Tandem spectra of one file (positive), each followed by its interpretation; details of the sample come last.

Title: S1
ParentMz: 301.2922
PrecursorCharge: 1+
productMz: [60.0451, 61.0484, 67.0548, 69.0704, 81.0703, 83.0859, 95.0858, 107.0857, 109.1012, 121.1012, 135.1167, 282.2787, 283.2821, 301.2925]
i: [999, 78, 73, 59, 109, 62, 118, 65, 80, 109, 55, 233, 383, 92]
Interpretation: Neutral losses: H2O to 283.2821. By mass alone: 95.0858 C7H11+, 83.0859 C6H11+, 81.0703 C6H9+. Eluted at 12.8 min.

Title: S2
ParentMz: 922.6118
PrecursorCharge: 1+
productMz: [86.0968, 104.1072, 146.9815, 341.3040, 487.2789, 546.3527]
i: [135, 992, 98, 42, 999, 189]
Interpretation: By mass alone: 104.1072 C5H14NO+, 86.0968 C5H12N+. Often a marker: 104.1072 (choline); isomers are possible. Eluted at 12.8 min.

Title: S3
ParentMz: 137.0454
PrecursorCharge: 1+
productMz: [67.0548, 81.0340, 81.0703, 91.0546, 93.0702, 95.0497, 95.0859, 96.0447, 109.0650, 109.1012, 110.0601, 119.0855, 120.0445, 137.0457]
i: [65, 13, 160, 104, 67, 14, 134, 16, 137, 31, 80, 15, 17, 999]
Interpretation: The ion is C5H5N4O+. Eluted at 12.8 min.

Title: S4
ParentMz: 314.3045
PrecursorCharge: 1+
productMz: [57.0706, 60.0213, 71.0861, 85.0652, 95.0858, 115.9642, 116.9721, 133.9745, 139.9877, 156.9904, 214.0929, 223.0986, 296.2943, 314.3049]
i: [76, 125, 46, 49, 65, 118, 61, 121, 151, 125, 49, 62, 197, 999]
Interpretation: The ion is C19H40NO2+. Eluted at 12.9 min.

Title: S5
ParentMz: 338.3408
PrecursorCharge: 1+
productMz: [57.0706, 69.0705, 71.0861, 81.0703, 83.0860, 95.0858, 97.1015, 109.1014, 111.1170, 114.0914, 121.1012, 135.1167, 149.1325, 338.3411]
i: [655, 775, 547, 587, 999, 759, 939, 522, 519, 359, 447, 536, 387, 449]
annotation: ["C4H9+", "C5H9+", "C5H11+", "C6H9+", "C6H11+", "C7H11+", "C7H13+", "C8H13+", "C8H15+", "C6H12NO+", "C9H13+", "C10H15+", "C11H17+", "precursor"]
Interpretation: C22H44NO+; most likely C22H43NO as [M+H]+. No structure assigned. Class: Fatty Acyls. Eluted at 12.9 min.

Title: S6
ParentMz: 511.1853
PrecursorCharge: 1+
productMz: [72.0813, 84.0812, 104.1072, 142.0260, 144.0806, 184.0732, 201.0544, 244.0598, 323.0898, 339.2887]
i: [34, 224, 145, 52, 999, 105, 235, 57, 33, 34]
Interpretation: Candidate ion formulas, none certain: C30H27N2O6+ 0.54. Top candidate: [M+H]+ of C30H26N2O6. If C30H27N2O6+: main product ions: 244.0598 C13H10NO4+, 201.0544 C12H9O3+, 144.0806 C10H10N+, 104.1072 C5H14NO+, 84.0812 C5H10N+. Eluted at 12.9 min.

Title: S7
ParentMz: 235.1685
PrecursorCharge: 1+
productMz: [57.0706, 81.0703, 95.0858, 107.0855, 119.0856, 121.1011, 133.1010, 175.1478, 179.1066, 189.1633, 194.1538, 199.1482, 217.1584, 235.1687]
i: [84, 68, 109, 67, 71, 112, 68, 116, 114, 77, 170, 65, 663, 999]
annotation: ["C4H9+", "C6H9+", "C7H11+", "C8H11+", "C9H11+", "C9H13+", "C10H13+", "C13H19+ (C2H4O2 lost)", "C11H15O2+ (C4H8 lost)", "C14H21+ (CH2O2 lost)", null, "C15H19+ (2 H2O lost)", "C15H21O+ (H2O lost)", "precursor"]
Interpretation: Tentative composition C15H23O2+. The call may need more than this one scan. Eluted at 12.9 min.

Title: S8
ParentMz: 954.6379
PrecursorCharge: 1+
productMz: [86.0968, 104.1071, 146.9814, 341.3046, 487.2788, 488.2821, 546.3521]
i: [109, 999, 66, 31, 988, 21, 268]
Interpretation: By mass alone: 104.1071 C5H14NO+, 86.0968 C5H12N+. Often a marker: 104.1071 (choline); isomers are possible. Eluted at 12.9 min.

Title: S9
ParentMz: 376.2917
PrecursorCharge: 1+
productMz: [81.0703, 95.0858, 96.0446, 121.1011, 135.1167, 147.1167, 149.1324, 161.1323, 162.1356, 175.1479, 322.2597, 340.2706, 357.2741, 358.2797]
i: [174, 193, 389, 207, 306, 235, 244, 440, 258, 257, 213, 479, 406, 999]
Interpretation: Neutral losses: 2 H2O to 340.2706, 3 H2O to 322.2597. By mass alone: 161.1323 C12H17+, 149.1324 C11H17+, 147.1167 C11H15+, 135.1167 C10H15+, 121.1011 C9H13+, 96.0446 C5H6NO+, 95.0858 C7H11+, 81.0703 C6H9+. Eluted at 12.9 min.

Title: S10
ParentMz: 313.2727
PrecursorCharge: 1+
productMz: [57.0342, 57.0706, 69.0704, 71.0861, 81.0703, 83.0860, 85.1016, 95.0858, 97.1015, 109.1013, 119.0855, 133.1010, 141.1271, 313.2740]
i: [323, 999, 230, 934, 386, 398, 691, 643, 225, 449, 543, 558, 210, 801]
annotation: ["C3H5O+", "C4H9+", "C5H9+", "C5H11+", "C6H9+", "C6H11+", "C6H13+", "C7H11+", "C7H13+", "C8H13+", "C9H11+", "C10H13+", "C9H17O+", "precursor"]
Interpretation: Likely the lipid MG 16:0 (C19H38O4, [M+H-H2O]+). Eluted at 12.9 min.

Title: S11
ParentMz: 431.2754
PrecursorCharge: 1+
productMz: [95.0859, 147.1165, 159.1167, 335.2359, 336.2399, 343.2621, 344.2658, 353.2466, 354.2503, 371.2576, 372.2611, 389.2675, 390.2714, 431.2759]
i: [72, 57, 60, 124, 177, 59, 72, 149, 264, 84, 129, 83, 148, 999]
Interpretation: By mass alone: 159.1167 C12H15+, 147.1165 C11H15+, 95.0859 C7H11+. Eluted at 12.9 min.

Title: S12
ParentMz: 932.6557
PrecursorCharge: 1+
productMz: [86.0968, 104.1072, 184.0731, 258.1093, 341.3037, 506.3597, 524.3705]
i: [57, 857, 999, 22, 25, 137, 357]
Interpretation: By mass alone: 104.1072 C5H14NO+, 86.0968 C5H12N+. Often a marker: 104.1072 (choline); isomers are possible. Eluted at 12.9 min.

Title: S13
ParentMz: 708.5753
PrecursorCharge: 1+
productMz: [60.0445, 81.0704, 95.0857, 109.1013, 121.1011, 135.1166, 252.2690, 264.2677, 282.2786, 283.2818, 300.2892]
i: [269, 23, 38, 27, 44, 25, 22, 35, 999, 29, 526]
annotation: ["C2H6NO+", null, null, null, "C9H13+", null, null, null, "C18H36NO+", null, "C18H38NO2+"]
Interpretation: Tentatively the lipid HexCer 36:2;O2 (C42H79NO8, [M+H-H2O]+). Eluted at 12.9 min.

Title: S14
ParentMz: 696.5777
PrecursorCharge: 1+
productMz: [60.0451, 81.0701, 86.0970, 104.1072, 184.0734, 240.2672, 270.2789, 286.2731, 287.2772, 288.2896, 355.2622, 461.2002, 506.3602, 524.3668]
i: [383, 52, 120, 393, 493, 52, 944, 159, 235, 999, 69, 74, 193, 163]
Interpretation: By mass alone: 104.1072 C5H14NO+, 81.0701 C6H9+. Often a marker: 104.1072 (choline); isomers are possible. Eluted at 12.9 min.

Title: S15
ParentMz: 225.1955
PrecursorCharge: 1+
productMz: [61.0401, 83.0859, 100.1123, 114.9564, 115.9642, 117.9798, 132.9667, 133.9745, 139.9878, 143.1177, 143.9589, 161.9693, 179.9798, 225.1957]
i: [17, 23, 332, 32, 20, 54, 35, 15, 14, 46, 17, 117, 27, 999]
annotation: [null, "C6H11+ (piece *C1CCCCC1)", "C6H14N+ (piece *NC1CCCCC1)", null, null, null, null, null, null, "C7H15N2O+ (piece *NC(=O)NC1CCCCC1)", null, null, null, "precursor"]
Interpretation: [M+H]+ of C13H24N2O, probably Dicyclohexylurea, O=C(NC1CCCCC1)NC1CCCCC1. Eluted at 12.9 min.
Candidates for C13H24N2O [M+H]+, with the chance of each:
  Dicyclohexylurea, O=C(NC1CCCCC1)NC1CCCCC1, p=82%
  none of these, p=18%

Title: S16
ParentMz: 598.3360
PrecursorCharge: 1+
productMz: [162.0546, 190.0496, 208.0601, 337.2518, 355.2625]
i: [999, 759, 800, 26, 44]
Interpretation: Candidate ion formulas, none certain: C34H48NO8+ 0.86. Top candidate: [M+H]+ of C34H47NO8. If C34H48NO8+: fragments: 355.2625 C24H35O2+, 208.0601 C10H10NO4+, 190.0496 C10H8NO3+, 162.0546 C9H8NO2+. Eluted at 12.9 min.

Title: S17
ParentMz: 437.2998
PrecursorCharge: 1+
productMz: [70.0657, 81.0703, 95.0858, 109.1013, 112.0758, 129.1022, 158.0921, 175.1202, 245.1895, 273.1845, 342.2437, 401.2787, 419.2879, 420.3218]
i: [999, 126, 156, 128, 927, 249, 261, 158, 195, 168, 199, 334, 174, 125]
annotation: ["C4H8N+", "C6H9+", "C7H11+", "C8H13+", "C6H10NO+", "C6H13N2O+", null, null, "C17H25O+", "C18H25O2+", "C22H32NO2+ (C2H9NO3 lost)", "C24H37N2O3+ (2 H2O lost)", null, null]
Interpretation: Tentative composition C24H41N2O5+. Eluted at 12.9 min.

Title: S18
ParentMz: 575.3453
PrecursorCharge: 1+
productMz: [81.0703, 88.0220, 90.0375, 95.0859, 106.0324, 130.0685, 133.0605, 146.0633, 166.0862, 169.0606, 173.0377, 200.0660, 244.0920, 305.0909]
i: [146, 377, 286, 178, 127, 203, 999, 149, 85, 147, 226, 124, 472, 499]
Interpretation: By mass alone: 169.0606 C7H9N2O3+, 166.0862 C9H12NO2+, 95.0859 C7H11+, 81.0703 C6H9+. Eluted at 12.9 min.

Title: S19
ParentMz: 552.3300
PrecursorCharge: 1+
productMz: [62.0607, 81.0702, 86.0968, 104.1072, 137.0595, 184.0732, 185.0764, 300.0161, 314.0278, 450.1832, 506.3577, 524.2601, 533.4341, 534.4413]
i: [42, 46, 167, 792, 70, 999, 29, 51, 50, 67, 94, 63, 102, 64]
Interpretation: By mass alone: 104.1072 C5H14NO+, 86.0968 C5H12N+. Often a marker: 104.1072 (choline); isomers are possible. Candidate ion formulas, none certain: C33H46NO6+ 0.38. Eluted at 12.9 min.

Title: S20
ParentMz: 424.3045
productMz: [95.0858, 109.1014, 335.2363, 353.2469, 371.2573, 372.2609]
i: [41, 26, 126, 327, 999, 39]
annotation: ["C7H11+", null, "C24H31O+ (H11NO4 lost)", "C24H33O2+ (H9NO3 lost)", "C24H35O3+ (2 H2O + NH3 lost)", null]
Interpretation: Likely 3-Dehydrocholic acid, CC(CCC(=O)O)C1CCC2C3C(O)CC4CC(=O)CCC4(C)C3CC(O)C12C or a close isomer (C24H38O5, [M+NH4]+). Class: Steroids and steroid derivatives. Eluted at 12.9 min.
Candidates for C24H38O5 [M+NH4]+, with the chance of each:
  3-Dehydrocholic acid, CC(CCC(=O)O)C1CCC2C3C(O)CC4CC(=O)CCC4(C)C3CC(O)C12C, p=34%
  none of these, p=66%

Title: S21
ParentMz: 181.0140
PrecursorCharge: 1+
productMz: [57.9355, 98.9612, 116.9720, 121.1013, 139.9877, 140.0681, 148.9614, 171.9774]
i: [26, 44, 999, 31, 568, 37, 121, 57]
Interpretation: Likely inorganic or metal-containing ion. Eluted at 13.0 min.

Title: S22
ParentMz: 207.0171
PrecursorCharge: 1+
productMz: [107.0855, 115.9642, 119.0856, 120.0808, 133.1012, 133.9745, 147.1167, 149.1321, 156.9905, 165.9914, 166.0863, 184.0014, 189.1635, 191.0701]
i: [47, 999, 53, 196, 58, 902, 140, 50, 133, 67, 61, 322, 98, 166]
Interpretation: No annotation. Eluted at 13.0 min.

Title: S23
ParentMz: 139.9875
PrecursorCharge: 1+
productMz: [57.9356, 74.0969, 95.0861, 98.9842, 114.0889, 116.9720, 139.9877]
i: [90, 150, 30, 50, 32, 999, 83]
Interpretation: Likely inorganic or metal-containing ion. Eluted at 13.0 min.

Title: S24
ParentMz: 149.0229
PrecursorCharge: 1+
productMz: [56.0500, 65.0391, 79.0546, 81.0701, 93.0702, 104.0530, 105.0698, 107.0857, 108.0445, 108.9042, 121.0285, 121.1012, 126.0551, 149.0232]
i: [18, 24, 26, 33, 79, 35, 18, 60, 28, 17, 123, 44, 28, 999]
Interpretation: The ion is C8H5O3+. Eluted at 13.0 min.

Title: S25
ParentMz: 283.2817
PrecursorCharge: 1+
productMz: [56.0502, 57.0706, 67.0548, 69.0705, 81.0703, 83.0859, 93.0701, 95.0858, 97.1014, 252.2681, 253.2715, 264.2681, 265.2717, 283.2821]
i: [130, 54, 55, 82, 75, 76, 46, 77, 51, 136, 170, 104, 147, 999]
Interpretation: Neutral losses: H2O to 265.2717, CH2O to 253.2715. By mass alone: 83.0859 C6H11+, 81.0703 C6H9+. Eluted at 13.0 min.

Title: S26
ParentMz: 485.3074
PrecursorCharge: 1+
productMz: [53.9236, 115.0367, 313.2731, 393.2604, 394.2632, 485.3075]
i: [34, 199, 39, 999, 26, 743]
annotation: [null, "C3H8NaO3+", null, "C21H38NaO5+ (C3H8O3 lost)", null, "precursor"]
Interpretation: C24H46NaO8+; most likely C24H46O8 as [M+Na]+. No structure assigned. Eluted at 13.0 min.

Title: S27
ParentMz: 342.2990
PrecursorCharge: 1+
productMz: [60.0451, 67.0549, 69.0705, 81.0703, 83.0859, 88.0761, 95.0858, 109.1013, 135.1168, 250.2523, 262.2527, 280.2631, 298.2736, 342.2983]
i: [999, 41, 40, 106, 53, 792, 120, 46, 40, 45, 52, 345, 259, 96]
annotation: ["C2H6NO+", "C5H7+", null, "C6H9+", "C6H11+", "C4H10NO+", "C7H11+", "C8H13+", null, "C17H32N+ (C3H8O3 lost)", "C18H32N+ (C2H8O3 lost)", "C18H34NO+ (C2H6O2 lost)", "C18H36NO2+ (C2H4O lost)", "precursor"]
Interpretation: Tentative composition C20H40NO3+. Eluted at 13.0 min.

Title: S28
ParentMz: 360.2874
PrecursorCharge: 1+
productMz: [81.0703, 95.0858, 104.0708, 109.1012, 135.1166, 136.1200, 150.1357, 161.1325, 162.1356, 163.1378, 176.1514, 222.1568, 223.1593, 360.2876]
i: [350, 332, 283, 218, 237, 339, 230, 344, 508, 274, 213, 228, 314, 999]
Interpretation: By mass alone: 135.1166 C10H15+, 109.1012 C8H13+, 104.0708 C4H10NO2+, 95.0858 C7H11+, 81.0703 C6H9+. Eluted at 13.0 min.

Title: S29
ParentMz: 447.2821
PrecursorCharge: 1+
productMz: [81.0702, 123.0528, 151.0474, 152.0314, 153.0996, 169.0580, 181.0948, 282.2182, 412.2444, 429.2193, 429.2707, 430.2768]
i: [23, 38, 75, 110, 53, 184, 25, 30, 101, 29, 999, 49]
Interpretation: C23H40N2NaO5+; most likely C23H40N2O5 as [M+Na]+. No structure assigned. Eluted at 13.1 min.

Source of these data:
Organism or sample type: Mus musculus
Treatment: high-fat diet
Data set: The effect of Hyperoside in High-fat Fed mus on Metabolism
